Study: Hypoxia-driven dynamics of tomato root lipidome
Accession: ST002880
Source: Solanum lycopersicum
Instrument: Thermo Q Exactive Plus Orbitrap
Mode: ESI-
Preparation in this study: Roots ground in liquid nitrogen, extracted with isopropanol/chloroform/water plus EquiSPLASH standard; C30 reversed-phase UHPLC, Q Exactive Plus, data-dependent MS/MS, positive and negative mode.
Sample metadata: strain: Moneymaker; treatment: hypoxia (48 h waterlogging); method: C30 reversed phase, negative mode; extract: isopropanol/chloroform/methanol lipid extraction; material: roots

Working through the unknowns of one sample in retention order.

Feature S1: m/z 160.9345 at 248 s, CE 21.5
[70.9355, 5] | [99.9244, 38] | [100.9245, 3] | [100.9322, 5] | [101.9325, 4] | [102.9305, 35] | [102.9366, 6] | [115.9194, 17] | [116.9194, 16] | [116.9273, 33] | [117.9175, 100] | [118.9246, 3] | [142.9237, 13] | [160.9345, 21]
Likely inorganic or metal-containing ion. Estimated probability 0.80. The spectrum may be mixed.

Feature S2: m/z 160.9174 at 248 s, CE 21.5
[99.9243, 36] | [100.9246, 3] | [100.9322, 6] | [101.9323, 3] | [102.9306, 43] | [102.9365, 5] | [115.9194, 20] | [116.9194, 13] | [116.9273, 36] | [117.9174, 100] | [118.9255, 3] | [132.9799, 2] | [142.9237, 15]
Likely inorganic or metal-containing ion. Estimated probability 0.80. The spectrum may be mixed.

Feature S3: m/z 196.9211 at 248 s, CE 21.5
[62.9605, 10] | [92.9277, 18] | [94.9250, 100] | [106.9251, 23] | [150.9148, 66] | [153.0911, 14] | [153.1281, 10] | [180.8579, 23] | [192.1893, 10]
Likely inorganic or metal-containing ion. This scan alone may not settle the call. Estimated probability 0.78.

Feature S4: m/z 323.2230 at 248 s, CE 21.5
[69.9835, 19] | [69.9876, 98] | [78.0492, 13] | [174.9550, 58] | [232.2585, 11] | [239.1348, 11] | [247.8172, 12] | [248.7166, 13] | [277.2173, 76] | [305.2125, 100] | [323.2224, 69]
Composition C19H31O4-; not identified further.

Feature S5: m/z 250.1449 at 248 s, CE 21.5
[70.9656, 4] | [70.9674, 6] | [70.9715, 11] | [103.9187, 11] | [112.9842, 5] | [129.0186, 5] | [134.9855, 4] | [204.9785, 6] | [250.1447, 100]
Likely inorganic or metal-containing ion. This scan alone may not settle the call. Estimated probability 0.78.

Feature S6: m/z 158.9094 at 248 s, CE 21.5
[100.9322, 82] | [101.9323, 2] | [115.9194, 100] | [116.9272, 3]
Likely inorganic or metal-containing ion. Estimated probability 0.80. The spectrum may be mixed.

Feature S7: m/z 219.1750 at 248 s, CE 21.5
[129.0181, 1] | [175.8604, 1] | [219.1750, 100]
Best ion formula, uncertain: C15H23O-. This scan alone may not settle the call.

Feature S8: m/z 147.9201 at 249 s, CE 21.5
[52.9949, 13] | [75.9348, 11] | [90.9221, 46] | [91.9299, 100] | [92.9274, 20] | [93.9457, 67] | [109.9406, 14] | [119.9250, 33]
Likely inorganic or metal-containing ion. Estimated probability 0.80.
